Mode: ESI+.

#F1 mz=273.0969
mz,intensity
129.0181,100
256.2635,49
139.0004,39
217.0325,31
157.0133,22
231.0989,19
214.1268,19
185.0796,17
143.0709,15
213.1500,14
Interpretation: Tentative composition C12H17O7+. This scan alone may not settle the call. RT 84 s.

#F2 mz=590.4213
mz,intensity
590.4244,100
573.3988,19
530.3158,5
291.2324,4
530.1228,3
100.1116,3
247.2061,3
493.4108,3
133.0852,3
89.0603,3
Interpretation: Tentative composition C31H60NO9+. This scan alone may not settle the call. (p = 0.73). RT 90 s.
Candidates for C31H56O9 [M+NH4]+, with the chance of each: 25% CCCCCCCCCc1ccc(OCCOCCOCCOCCOCCOCCOCCOCCO)cc1 | 75% none of these
Fragment ions: 590.4244 precursor | 573.3988 C31H57O9+ (loss of NH3) | 493.4108 C27H57O7+ (loss of C4H3NO2) | 291.2324 C19H31O2+ | 247.2061 C17H27O+

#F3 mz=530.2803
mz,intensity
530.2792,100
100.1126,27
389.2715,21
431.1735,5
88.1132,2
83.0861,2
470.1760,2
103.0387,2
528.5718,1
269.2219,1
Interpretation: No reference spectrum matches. No formula scored well. Fragments with one fitting formula: 103.0387 C4H7O3+, 100.1126 C6H14N+, 83.0861 C6H11+. RT 79 s.

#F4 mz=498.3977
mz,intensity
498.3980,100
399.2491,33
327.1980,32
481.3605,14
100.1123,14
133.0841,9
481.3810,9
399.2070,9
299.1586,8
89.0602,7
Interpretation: The ion is C25H56NO8+. This scan alone may not settle the call. RT 77 s.

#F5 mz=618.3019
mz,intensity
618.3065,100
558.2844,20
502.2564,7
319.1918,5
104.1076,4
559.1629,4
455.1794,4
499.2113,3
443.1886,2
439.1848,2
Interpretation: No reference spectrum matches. No formula scored well. Neutral losses: C2H4O2 to 558.2844. Fragments with one fitting formula: 104.1076 C5H14NO+. RT 80 s.

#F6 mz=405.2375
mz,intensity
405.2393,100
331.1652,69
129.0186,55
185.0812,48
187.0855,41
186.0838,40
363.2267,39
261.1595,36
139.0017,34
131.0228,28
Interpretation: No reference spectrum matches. Candidate ion formulas, none certain: C22H33N2O5+, score 0.17. Neutral losses: C2H2O to 363.2267. RT 89 s.

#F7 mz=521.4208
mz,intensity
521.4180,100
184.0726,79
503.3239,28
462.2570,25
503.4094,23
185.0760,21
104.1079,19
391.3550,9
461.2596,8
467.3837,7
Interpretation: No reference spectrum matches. No formula scored well. Neutral losses: H2O to 503.4094. Fragments with one fitting formula: 104.1079 C5H14NO+. RT 92 s.

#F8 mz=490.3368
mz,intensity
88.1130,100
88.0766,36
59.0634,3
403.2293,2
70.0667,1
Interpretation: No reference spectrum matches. Candidate ion formulas, none certain: C25H48NO8+, score 0.31. Fragments with one fitting formula: 88.1130 C5H14N+, 88.0766 C4H10NO+. RT 83 s.

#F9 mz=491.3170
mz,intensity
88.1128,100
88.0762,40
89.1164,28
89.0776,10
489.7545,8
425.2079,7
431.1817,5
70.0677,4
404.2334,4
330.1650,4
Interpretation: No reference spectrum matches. No formula scored well. Fragments with one fitting formula: 88.1128 C5H14N+, 88.0762 C4H10NO+. RT 89 s.

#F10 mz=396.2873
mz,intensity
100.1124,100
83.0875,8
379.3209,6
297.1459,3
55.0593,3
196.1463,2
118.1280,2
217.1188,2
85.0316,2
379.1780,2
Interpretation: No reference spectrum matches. Candidate ion formulas, none certain: C19H43NO5P+, score 0.22. Fragments with one fitting formula: 100.1124 C6H14N+. RT 78 s.

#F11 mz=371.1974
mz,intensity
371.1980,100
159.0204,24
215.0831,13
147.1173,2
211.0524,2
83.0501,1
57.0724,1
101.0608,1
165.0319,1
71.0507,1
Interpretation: Likely metal adduct ion. (p = 0.51). RT 76 s.

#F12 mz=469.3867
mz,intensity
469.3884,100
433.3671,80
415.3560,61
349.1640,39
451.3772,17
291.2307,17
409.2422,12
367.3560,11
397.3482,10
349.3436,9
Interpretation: Tentative composition C28H53O5+. This scan alone may not settle the call. (p = 0.76). RT 86 s.
Fragment ions: 469.3884 precursor | 451.3772 C28H51O4+ (loss of H2O) | 433.3671 C28H49O3+ (loss of 2 H2O) | 415.3560 C28H47O2+ (loss of 3 H2O) | 397.3482 C28H45O+ (loss of H8O4) | 367.3560 C24H47O2+

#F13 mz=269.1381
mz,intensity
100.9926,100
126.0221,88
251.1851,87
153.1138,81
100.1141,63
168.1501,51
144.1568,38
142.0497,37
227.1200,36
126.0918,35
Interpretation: Tentative composition C14H21O5+. The call may need more than this one scan. RT 84 s.

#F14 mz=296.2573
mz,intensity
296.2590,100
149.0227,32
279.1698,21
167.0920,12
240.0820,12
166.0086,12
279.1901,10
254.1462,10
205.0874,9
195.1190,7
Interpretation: Tentative composition C18H34NO2+. This scan alone may not settle the call. RT 86 s.

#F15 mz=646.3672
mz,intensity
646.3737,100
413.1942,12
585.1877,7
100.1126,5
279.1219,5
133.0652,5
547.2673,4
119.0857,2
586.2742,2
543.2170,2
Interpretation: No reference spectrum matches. No formula scored well. Fragments with one fitting formula: 119.0857 C9H11+, 100.1126 C6H14N+. RT 78 s.

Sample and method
Organism or sample type: Homo sapiens
Study design: Plasma untargeted metabolomics and lipidomics of scleroderma patients at low or high risk of pulmonary arterial hypertension (PAH) compared with healthy controls. High-risk patients underwent catheterization and were classed as normal, borderline or PAH. Blood was drawn at rest and at peak exercise.
Sample: material: plasma; method: reversed-phase LC-MS, positive mode, QTOF; treatment: rest; clinical group: scleroderma, high risk, borderline pulmonary pressures
Dataset: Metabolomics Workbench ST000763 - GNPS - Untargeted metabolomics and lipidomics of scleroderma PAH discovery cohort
Tags: Metabolomics Workbench, ST000763, MS analysis
MassIVE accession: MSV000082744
